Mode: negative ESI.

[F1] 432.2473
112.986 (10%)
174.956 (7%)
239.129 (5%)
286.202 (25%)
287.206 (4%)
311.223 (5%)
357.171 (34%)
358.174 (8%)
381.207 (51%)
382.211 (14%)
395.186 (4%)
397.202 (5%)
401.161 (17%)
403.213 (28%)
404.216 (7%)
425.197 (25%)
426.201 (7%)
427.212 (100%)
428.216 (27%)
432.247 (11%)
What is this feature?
Best ion formula, uncertain: C25H35O6-. What was isolated is the M+1 isotope of that ion.

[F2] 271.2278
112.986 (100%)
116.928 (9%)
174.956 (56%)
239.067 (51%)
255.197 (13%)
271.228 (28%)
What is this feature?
Composition C16H31O3-; not identified further. Much of the strong signal is not assigned to this ion.

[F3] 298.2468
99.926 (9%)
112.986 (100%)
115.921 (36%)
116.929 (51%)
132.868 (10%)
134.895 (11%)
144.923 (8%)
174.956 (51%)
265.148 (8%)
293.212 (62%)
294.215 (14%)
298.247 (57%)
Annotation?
Composition C18H33O3-; not identified further. What was isolated is the M+1 isotope of that ion.

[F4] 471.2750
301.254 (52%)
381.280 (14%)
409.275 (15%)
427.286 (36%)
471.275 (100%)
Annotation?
C28H39O6-; most likely C28H40O6 as [M-H]-. No structure assigned.
Peaks:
301.254 C21H33O-
381.280 C26H37O2- (loss of C2H2O4)
409.275 C27H37O3- (loss of CH2O3)
427.286 C27H39O4- (loss of CO2)
471.275 C28H39O6- precursor

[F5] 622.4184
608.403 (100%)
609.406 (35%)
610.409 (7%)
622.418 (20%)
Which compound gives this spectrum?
C32H56N5O7-; most likely C32H57N5O7 as [M-H]-. No structure assigned. Class: Peptidomimetics. This scan alone may not settle the call.
Peaks:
608.403 C31H54N5O7- (loss of CH2)
622.418 C32H56N5O7- precursor

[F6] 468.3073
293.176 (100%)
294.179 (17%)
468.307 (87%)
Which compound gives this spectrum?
C24H42N3O6-; most likely C24H43N3O6 as [M-H]-. No structure assigned. This scan alone may not settle the call.
Peaks:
293.176 C17H25O4-
468.307 C24H42N3O6- precursor

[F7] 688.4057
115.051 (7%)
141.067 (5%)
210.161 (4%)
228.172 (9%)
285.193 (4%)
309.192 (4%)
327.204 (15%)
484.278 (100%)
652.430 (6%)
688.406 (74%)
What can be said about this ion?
Formula candidates: C33H59ClN5O8- (score 0.16, explains 100%). By mass alone: 115.051 C4H7N2O2-.

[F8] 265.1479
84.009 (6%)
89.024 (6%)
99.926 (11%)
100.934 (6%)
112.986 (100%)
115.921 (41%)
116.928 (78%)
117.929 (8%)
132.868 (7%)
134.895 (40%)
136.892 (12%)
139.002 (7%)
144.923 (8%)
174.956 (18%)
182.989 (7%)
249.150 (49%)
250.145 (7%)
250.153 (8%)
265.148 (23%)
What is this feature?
Likely inorganic or metal-containing ion.

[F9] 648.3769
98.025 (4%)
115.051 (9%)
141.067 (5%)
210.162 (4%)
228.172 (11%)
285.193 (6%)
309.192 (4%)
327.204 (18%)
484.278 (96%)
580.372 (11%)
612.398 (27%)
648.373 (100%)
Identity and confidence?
By mass alone: 141.067 C6H9N2O2-, 115.051 C4H7N2O2-.

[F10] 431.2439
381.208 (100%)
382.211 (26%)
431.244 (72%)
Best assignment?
Best ion formula, uncertain: C25H35O6-.
Peaks:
381.208 C24H29O4- (loss of CH6O2)
431.244 C25H35O6- precursor

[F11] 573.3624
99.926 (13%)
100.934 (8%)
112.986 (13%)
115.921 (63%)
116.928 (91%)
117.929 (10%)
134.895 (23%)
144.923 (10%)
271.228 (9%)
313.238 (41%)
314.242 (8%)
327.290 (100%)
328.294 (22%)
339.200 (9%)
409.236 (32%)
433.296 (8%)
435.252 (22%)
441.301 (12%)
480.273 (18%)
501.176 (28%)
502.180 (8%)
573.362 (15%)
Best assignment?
Composition C33H50NO7-; not identified further. What was isolated is the M+1 isotope of that ion.

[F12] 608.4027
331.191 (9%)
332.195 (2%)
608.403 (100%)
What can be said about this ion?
C31H54N5O7-; most likely C31H55N5O7 as [M-H]-. No structure assigned. This scan alone may not settle the call.
Peaks:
331.191 C20H27O4-
608.403 C31H54N5O7- precursor

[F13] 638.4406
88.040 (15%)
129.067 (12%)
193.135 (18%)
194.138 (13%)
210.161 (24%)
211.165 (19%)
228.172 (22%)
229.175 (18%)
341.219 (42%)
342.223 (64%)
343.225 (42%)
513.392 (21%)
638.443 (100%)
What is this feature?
Best ion formula, uncertain: C32H65NO9P-. This scan alone may not settle the call.

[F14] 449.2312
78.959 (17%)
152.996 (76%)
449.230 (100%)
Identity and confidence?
A weak lead: LPA 18:2;O, C21H39O8P, [M-H]-.
Peaks:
78.959 O3P-
152.996 C3H6O5P-
449.230 C21H38O8P- precursor

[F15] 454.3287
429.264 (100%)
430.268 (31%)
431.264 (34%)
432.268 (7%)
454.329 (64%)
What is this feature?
Composition C24H44N3O5-; not identified further. This scan alone may not settle the call. Much of the strong signal is not assigned to this ion.

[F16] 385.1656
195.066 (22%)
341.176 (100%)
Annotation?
C22H25O6-; most likely C22H26O6 as [M-H]-. No structure assigned.
Peaks:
195.066 C10H11O4-
341.176 C21H25O4- (loss of CO2)

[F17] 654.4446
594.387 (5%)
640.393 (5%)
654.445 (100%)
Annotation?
Composition C33H60N5O8-; not identified further. This scan alone may not settle the call.

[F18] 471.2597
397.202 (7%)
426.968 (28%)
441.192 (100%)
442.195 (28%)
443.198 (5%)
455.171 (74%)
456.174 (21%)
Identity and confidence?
Best ion formula, uncertain: C24H39O9-. This scan alone may not settle the call. Much of the strong signal is not assigned to this ion.

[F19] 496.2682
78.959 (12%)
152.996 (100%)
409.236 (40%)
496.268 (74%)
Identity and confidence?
Likely the lipid LPS 16:0 (C22H44NO9P, [M-H]-).
Peaks:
78.959 O3P-
152.996 C3H6O5P-
409.236 C19H38O7P- (loss of C3H5NO2)
496.268 C22H43NO9P- precursor

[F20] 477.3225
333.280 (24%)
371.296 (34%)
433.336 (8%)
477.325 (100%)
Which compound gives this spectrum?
Best ion formula, uncertain: C28H45O6-.
Peaks:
333.280 C22H37O2-
371.296 C25H39O2-
477.325 C28H45O6- precursor

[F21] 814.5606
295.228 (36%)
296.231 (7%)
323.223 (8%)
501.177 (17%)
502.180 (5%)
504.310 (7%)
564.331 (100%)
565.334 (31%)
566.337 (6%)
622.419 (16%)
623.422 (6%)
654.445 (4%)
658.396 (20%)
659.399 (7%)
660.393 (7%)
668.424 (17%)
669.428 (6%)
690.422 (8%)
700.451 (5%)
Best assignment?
A weak lead: PC 34:3, C42H78NO8P, [M+CH3COO]-.
Peaks:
295.228 C18H31O3-
323.223 C19H31O4-
504.310 C25H47NO7P-
564.331 C27H51NO9P-

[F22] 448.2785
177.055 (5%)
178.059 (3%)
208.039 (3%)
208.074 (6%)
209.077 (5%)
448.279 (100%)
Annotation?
Composition C26H39O6-; not identified further. What was isolated is the M+1 isotope of that ion.
